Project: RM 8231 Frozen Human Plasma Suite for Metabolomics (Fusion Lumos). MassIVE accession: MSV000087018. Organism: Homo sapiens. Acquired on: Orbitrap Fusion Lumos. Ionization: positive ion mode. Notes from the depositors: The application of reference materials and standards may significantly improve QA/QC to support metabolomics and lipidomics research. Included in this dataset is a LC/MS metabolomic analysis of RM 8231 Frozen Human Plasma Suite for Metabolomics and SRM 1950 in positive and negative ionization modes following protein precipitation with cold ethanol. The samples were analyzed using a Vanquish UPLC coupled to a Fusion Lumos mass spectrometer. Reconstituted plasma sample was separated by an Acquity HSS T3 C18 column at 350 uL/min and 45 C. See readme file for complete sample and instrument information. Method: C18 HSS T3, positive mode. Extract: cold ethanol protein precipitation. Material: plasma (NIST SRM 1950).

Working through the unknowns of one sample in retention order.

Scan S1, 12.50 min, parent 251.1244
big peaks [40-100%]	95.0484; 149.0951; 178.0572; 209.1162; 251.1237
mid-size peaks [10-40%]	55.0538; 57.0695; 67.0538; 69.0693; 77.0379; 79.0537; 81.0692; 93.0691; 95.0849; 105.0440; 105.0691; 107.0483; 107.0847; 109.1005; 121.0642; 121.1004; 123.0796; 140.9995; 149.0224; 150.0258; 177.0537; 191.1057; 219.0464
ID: Best ion formula, uncertain: C12H20NaO4+. The call may need more than this one scan. Estimated probability 0.57.
Peak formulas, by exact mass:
- m/z 55.0538 C4H7+ loss of C8H13NaO4
- m/z 57.0695 C4H9+ loss of C8H11NaO4
- m/z 67.0538 C5H7+ loss of C7H13NaO4
- m/z 69.0693 C5H9+ loss of C7H11NaO4
- m/z 77.0379 C6H5+ loss of C6H15NaO4
- m/z 79.0537 C6H7+ loss of C6H13NaO4
- m/z 81.0692 C6H9+ loss of C6H11NaO4
- m/z 93.0691 C7H9+ loss of C5H11NaO4
- m/z 95.0484 C6H7O+ loss of C6H13NaO3
- m/z 95.0849 C7H11+ loss of C5H9NaO4
- m/z 105.0691 C8H9+ loss of C4H11NaO4
- m/z 107.0483 C7H7O+ loss of C5H13NaO3
- m/z 107.0847 C8H11+ loss of C4H9NaO4
- m/z 109.1005 C8H13+ loss of C4H7NaO4
- m/z 121.0642 C8H9O+ loss of C4H11NaO3
- m/z 121.1004 C9H13+ loss of C3H7NaO4
- m/z 123.0796 C8H11O+ loss of C4H9NaO3
- m/z 149.0951 C10H13O+ loss of C2H7NaO3
- m/z 191.1057 C12H15O2+ loss of H5NaO2
- m/z 209.1162 C12H17O3+ loss of H3NaO
- m/z 251.1237 C12H20NaO4+ (precursor)

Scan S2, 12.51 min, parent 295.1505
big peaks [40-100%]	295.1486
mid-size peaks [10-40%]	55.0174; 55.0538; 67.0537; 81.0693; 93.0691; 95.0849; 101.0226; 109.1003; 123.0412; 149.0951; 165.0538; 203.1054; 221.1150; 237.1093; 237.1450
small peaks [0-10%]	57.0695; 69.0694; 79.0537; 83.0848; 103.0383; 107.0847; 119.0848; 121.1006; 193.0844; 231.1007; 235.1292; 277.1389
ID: Best ion formula, uncertain: C14H24NaO5+. The call may need more than this one scan. Estimated probability 0.52.
Peak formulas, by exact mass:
- m/z 55.0174 C3H3O+
- m/z 55.0538 C4H7+
- m/z 57.0695 C4H9+
- m/z 67.0537 C5H7+
- m/z 69.0694 C5H9+
- m/z 79.0537 C6H7+
- m/z 81.0693 C6H9+
- m/z 83.0848 C6H11+
- m/z 93.0691 C7H9+
- m/z 95.0849 C7H11+
- m/z 101.0226 C4H5O3+ loss of C10H19NaO2
- m/z 103.0383 C4H7O3+ loss of C10H17NaO2
- m/z 107.0847 C8H11+ loss of C6H13NaO5
- m/z 109.1003 C8H13+ loss of C6H11NaO5
- m/z 119.0848 C9H11+ loss of C5H13NaO5
- m/z 121.1006 C9H13+ loss of C5H11NaO5
- m/z 123.0412 C5H8NaO2+ loss of C9H16O3
- m/z 149.0951 C10H13O+ loss of C4H11NaO4
- m/z 193.0844 C11H13O3+ loss of C3H11NaO2
- m/z 203.1054 C13H15O2+ loss of CH9NaO3
- m/z 221.1150 C13H17O3+ loss of CH7NaO2
- m/z 235.1292 C12H20NaO3+ loss of C2H4O2
- m/z 237.1450 C12H22NaO3+ loss of C2H2O2
- m/z 277.1389 C14H22NaO4+ loss of H2O
- m/z 295.1486 C14H24NaO5+ (precursor)
Candidates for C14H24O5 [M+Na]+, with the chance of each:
- 0.14 CC(=O)OC1CC(C(C)(C)O)C(OC(C)=O)CC1C
- 0.86 other

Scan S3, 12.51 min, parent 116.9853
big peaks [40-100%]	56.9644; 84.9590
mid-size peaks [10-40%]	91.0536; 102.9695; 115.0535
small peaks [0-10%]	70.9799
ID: Reads as inorganic or metal-containing ion. Estimated probability 0.80.

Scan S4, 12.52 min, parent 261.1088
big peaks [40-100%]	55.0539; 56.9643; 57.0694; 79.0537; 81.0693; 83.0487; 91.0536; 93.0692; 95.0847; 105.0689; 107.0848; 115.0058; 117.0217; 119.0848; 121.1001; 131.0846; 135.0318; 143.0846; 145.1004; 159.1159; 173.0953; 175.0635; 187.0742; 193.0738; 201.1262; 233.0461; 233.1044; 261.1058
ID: Likely formula C13H18O4 ([M+Na]+, ion C13H18NaO4+). This scan alone may not settle the call. Estimated probability 0.71.
Peak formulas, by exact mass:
- m/z 55.0539 C4H7+
- m/z 57.0694 C4H9+
- m/z 79.0537 C6H7+ loss of C7H11NaO4
- m/z 81.0693 C6H9+ loss of C7H9NaO4
- m/z 83.0487 C5H7O+ loss of C8H11NaO3
- m/z 91.0536 C7H7+ loss of C6H11NaO4
- m/z 93.0692 C7H9+ loss of C6H9NaO4
- m/z 95.0847 C7H11+ loss of C6H7NaO4
- m/z 105.0689 C8H9+ loss of C5H9NaO4
- m/z 107.0848 C8H11+ loss of C5H7NaO4
- m/z 119.0848 C9H11+ loss of C4H7NaO4
- m/z 121.1001 C9H13+ loss of C4H5NaO4
- m/z 131.0846 C10H11+ loss of C3H7NaO4
- m/z 143.0846 C11H11+ loss of C2H7NaO4
- m/z 145.1004 C11H13+ loss of C2H5NaO4
- m/z 159.1159 C12H15+ loss of CH3NaO4
- m/z 173.0953 C12H13O+ loss of CH5NaO3
- m/z 187.0742 C12H11O2+ loss of CH7NaO2
- m/z 261.1058 C13H18NaO4+ (precursor)

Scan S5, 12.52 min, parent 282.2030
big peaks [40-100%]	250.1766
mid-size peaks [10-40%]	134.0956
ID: Losses from the precursor: CH4O to 250.1766. Formula candidates: C14H29NNaO3+, score 0.10.

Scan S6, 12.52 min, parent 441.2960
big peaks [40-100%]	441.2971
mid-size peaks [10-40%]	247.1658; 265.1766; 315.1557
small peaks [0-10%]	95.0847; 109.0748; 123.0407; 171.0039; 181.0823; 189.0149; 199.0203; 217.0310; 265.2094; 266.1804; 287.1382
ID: Likely formula C26H42O4 ([M+Na]+, ion C26H42NaO4+). Class: Benzene and substituted derivatives. This scan alone may not settle the call. Estimated probability 0.71.
Peak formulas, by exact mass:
- m/z 95.0847 C7H11+
- m/z 123.0407 C5H8NaO2+
- m/z 181.0823 C8H14NaO3+
- m/z 189.0149 C8H6NaO4+
- m/z 247.1658 C14H24NaO2+ loss of C12H18O2
- m/z 265.1766 C14H26NaO3+ loss of C12H16O
- m/z 315.1557 C17H24NaO4+ loss of C9H18
- m/z 441.2971 C26H42NaO4+ (precursor)
Candidates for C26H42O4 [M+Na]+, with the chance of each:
- 0.24 Diisononyl phthalate, CC(C)CCCCCCOC(=O)c1ccccc1C(=O)OCCCCCCC(C)C
- 0.04 Bis(3,5,5-trimethylhexyl) phthalate, CC(CCOC(=O)c1ccccc1C(=O)OCCC(C)CC(C)(C)C)CC(C)(C)C
- 0.03 bis(2-ethylheptyl) benzene-1,2-dicarboxylate, CCCCCC(CC)COC(=O)c1ccccc1C(=O)OCC(CC)CCCCC
- 0.69 other

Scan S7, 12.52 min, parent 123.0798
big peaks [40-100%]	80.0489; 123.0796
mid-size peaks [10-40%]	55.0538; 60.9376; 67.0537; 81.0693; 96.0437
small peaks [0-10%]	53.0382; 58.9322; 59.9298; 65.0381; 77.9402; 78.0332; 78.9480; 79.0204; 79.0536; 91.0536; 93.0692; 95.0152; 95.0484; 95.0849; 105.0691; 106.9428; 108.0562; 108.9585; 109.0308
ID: Best ion formula, uncertain: C8H11O+. This scan alone may not settle the call.

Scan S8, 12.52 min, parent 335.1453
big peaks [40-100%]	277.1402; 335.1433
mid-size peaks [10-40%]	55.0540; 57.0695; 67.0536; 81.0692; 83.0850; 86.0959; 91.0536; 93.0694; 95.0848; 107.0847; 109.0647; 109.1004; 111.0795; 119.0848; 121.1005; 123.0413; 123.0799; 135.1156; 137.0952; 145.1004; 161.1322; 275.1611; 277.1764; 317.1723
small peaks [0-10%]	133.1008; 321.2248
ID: Low-mass fragments fit 145.1004 C11H13+, 137.0952 C9H13O+, 135.1156 C10H15+, 133.1008 C10H13+, 123.0799 C8H11O+, 121.1005 C9H13+, 119.0848 C9H11+, 111.0795 C7H11O+, 109.1004 C8H13+, 109.0647 C7H9O+, 107.0847 C8H11+, 95.0848 C7H11+, 93.0694 C7H9+, 91.0536 C7H7+, 86.0959 C5H12N+, 83.0850 C6H11+, 81.0692 C6H9+, 67.0536 C5H7+, 57.0695 C4H9+, 55.0540 C4H7+. Possible markers: 91.0536 (benzyl or tropylium), 86.0959 (leucine or isoleucine immonium).

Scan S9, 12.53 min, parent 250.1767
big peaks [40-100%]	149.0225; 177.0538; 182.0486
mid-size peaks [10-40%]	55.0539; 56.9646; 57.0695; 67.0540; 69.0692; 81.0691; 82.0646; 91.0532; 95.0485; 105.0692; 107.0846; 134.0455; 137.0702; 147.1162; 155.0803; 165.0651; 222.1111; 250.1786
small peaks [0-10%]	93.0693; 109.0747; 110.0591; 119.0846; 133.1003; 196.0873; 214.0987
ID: Ion formula C13H25NNaO2+; adduct and structure open. Another ion of the same compound would help confirm this. Some main peaks are unassigned, so the spectrum may be mixed.

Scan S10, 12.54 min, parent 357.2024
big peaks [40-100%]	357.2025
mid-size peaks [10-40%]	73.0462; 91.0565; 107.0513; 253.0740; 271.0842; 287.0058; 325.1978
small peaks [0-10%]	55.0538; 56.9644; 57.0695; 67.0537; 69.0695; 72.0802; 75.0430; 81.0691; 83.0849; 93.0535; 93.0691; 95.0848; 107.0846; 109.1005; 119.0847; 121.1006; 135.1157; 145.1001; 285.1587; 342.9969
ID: Best ion formula, uncertain: C20H30NaO4+. This scan alone may not settle the call.

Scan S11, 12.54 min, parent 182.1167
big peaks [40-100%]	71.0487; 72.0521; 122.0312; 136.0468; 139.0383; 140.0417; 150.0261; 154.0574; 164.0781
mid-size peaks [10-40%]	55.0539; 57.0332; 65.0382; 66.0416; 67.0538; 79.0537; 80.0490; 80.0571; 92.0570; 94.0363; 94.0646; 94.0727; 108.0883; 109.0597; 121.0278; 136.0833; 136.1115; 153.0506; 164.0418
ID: Likely formula C10H15NO2 ([M+H]+, ion C10H16NO2+). Some main peaks are unassigned, so the spectrum may be mixed.

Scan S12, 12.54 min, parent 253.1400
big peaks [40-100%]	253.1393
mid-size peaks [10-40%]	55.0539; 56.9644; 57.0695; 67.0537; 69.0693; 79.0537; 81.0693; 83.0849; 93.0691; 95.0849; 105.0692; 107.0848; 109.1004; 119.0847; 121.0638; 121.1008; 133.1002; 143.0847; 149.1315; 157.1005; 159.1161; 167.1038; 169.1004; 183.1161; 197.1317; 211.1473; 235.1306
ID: Best ion formula, uncertain: C12H22NaO4+. The call may need more than this one scan. Estimated probability 0.79.
Peak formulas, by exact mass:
- m/z 55.0539 C4H7+ loss of C8H15NaO4
- m/z 57.0695 C4H9+ loss of C8H13NaO4
- m/z 67.0537 C5H7+ loss of C7H15NaO4
- m/z 69.0693 C5H9+ loss of C7H13NaO4
- m/z 79.0537 C6H7+ loss of C6H15NaO4
- m/z 81.0693 C6H9+ loss of C6H13NaO4
- m/z 83.0849 C6H11+ loss of C6H11NaO4
- m/z 93.0691 C7H9+ loss of C5H13NaO4
- m/z 95.0849 C7H11+ loss of C5H11NaO4
- m/z 105.0692 C8H9+ loss of C4H13NaO4
- m/z 107.0848 C8H11+ loss of C4H11NaO4
- m/z 109.1004 C8H13+ loss of C4H9NaO4
- m/z 119.0847 C9H11+ loss of C3H11NaO4
- m/z 121.0638 C8H9O+ loss of C4H13NaO3
- m/z 121.1008 C9H13+ loss of C3H9NaO4
- m/z 133.1002 C10H13+ loss of C2H9NaO4
- m/z 143.0847 C11H11+ loss of CH11NaO4
- m/z 149.1315 C11H17+ loss of CH5NaO4
- m/z 157.1005 C12H13+ loss of H9NaO4
- m/z 159.1161 C12H15+ loss of H7NaO4
- m/z 167.1038 C8H16NaO2+ loss of C4H6O2
- m/z 253.1393 C12H22NaO4+ (precursor)

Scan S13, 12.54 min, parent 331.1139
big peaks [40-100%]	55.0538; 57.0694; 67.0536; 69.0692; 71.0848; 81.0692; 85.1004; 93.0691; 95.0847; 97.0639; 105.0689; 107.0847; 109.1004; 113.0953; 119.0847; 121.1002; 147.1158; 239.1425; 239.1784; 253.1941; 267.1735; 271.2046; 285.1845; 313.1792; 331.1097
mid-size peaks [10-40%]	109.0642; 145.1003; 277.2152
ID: Best ion formula, uncertain: C16H20NaO6+. Estimated probability 0.70.
Peak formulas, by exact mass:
- m/z 55.0538 C4H7+
- m/z 57.0694 C4H9+
- m/z 67.0536 C5H7+
- m/z 69.0692 C5H9+
- m/z 71.0848 C5H11+
- m/z 81.0692 C6H9+
- m/z 85.1004 C6H13+
- m/z 93.0691 C7H9+
- m/z 95.0847 C7H11+
- m/z 97.0639 C6H9O+
- m/z 105.0689 C8H9+
- m/z 107.0847 C8H11+
- m/z 109.0642 C7H9O+
- m/z 109.1004 C8H13+
- m/z 113.0953 C7H13O+
- m/z 119.0847 C9H11+
- m/z 121.1002 C9H13+
- m/z 145.1003 C11H13+ loss of C5H7NaO6
- m/z 147.1158 C11H15+ loss of C5H5NaO6
- m/z 331.1097 C16H20NaO6+ (precursor)

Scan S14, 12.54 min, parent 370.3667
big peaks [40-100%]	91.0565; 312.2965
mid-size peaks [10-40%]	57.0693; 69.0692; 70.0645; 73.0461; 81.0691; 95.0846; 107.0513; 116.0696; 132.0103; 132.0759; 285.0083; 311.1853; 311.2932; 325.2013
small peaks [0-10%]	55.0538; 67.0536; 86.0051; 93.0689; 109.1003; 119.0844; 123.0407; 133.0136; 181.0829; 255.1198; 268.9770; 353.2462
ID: Best ion formula, uncertain: C23H48NO2+. Some main peaks are unassigned, so the spectrum may be mixed.

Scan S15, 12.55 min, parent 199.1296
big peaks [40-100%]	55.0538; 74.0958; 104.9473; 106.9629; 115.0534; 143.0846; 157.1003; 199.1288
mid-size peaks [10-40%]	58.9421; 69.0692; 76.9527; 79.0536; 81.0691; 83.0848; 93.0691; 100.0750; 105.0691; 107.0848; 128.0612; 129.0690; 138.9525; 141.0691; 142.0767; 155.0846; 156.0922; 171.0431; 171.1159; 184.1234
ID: Low-mass fragments fit 74.0958 C4H12N+.
